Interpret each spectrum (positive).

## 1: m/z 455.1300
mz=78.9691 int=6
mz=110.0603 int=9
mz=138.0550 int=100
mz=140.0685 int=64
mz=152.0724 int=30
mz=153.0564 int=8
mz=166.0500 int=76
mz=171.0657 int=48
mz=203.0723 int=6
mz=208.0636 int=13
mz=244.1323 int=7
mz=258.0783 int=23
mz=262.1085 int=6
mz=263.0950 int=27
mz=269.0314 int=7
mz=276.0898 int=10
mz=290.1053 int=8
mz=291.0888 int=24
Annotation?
Low-mass fragments fit 138.0550 C7H8NO2+, 110.0603 C6H8NO+. tR 55 s.

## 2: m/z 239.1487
mz=84.9598 int=17
mz=85.0292 int=2
mz=89.0598 int=100 [C4H9O2+]
mz=95.0860 int=3
mz=103.0764 int=3
mz=133.0859 int=41 [C6H13O3+]
mz=134.0901 int=3
mz=177.1142 int=3
mz=192.1048 int=9
mz=193.1070 int=3
mz=194.9459 int=7
mz=195.1248 int=3
mz=197.0121 int=2
mz=215.0260 int=2
mz=217.9622 int=6
mz=222.9941 int=6
Best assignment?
[M+H]+ of C10H22O6; a weak lead is pentaethylene glycol, OCCOCCOCCOCCOCCO or something close to it. This scan alone may not settle the call. tR 54 s.
Chance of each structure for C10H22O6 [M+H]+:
  pentaethylene glycol, OCCOCCOCCOCCOCCO 46%
  something else 54%

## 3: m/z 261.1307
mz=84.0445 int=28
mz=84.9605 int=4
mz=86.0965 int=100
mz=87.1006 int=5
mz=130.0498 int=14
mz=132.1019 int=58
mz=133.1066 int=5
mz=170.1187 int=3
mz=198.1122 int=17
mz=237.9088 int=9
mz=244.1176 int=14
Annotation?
Likely inorganic or metal-containing ion. This scan alone may not settle the call. tR 57 s.

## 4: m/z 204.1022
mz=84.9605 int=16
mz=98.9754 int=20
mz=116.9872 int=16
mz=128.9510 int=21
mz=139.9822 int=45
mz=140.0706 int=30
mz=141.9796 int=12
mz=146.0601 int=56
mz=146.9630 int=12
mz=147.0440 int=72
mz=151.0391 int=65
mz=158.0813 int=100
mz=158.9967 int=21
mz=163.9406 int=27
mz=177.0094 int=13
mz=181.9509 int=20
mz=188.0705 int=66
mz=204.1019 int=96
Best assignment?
Tentative composition C12H14NO2+. This scan alone may not settle the call. Much of the strong signal is not assigned to this ion. tR 56 s.

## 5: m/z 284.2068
mz=81.0707 int=6 [C6H9+]
mz=84.9604 int=7
mz=89.0598 int=67 [C4H9O2+]
mz=90.0640 int=5
mz=95.0862 int=5 [C7H11+]
mz=109.1014 int=5 [C8H13+]
mz=116.0712 int=5
mz=133.0861 int=62 [C6H13O3+]
mz=152.0581 int=4
mz=166.0513 int=6
mz=208.0621 int=5
mz=219.0194 int=6
mz=223.1536 int=4 [C10H23O5+ (loss of C2H7NO)]
mz=239.1490 int=100 [C10H23O6+ (loss of C2H7N)]
mz=240.1557 int=8
What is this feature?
Tentatively 3,6,9,12,15-Pentaoxaheptadecan-1-ol, CCOCCOCCOCCOCCOCCO (C12H26O6, [M+NH4]+). Likely class: Organooxygen compounds. tR 55 s.
Chance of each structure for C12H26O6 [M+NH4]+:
  3,6,9,12,15-Pentaoxaheptadecan-1-ol, CCOCCOCCOCCOCCOCCO 53%
  something else 47%

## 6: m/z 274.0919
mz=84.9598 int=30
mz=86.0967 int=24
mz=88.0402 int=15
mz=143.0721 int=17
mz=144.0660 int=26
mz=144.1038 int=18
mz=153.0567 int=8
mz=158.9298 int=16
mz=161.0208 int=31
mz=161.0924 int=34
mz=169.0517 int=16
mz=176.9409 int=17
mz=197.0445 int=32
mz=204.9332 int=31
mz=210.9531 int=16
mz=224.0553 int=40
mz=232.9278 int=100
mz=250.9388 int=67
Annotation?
Low-mass fragments fit 144.0660 C6H10NO3+, 86.0967 C5H12N+. tR 57 s.

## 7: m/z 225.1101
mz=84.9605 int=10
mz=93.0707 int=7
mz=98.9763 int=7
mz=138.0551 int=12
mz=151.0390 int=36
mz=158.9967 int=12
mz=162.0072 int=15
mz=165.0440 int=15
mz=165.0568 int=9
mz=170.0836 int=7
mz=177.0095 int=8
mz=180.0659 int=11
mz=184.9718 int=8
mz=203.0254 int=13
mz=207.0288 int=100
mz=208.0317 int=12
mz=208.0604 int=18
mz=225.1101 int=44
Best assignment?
Tentative composition C10H18NaO4+. This scan alone may not settle the call. Much of the strong signal is not assigned to this ion. tR 56 s.

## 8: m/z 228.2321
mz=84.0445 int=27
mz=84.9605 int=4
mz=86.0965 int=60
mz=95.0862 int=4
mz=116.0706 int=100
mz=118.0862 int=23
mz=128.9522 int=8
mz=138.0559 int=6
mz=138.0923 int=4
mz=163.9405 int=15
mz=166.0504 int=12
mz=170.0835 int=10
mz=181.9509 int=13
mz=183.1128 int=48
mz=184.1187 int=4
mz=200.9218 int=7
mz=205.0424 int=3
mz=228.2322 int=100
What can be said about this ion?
Tentative composition C14H30NO+. This scan alone may not settle the call. Much of the strong signal is not assigned to this ion. tR 56 s.

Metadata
Organism or sample type: Zea mays
Mass spectrometer: Q-Exactive
Preparation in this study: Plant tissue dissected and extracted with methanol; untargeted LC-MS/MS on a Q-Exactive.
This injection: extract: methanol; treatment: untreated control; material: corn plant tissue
Title: Corn-Bacillus Interaction V
